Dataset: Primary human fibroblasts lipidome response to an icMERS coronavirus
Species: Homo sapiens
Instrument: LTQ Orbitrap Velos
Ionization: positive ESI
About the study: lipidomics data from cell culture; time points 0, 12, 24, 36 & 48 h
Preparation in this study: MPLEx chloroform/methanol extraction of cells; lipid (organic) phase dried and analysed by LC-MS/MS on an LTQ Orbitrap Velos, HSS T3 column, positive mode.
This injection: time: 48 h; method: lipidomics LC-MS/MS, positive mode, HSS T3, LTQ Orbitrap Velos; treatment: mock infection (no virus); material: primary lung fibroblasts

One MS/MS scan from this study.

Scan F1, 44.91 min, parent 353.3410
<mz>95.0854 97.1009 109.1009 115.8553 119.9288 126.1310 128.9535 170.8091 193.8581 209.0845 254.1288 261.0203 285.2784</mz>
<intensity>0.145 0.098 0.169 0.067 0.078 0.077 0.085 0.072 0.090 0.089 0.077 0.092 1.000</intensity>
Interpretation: Ion formula probably C23H45O2+. This scan alone may not settle the call.
Structure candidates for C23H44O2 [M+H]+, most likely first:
CC(C)C1CC(CC2CC(C(C)(C)C)C(O)CC2C)C(C)CCC1O, p=0.07
CC1CC(O)C(C(C)(C)C)CC1CC1CC(C(C)(C)C)C(O)CC1C, p=0.03
not listed, p=0.90
Peak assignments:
95.0854 = C7H11+
97.1009 = C7H13+
109.1009 = C8H13+
285.2784 = C18H37O2+ (C5H8 lost)
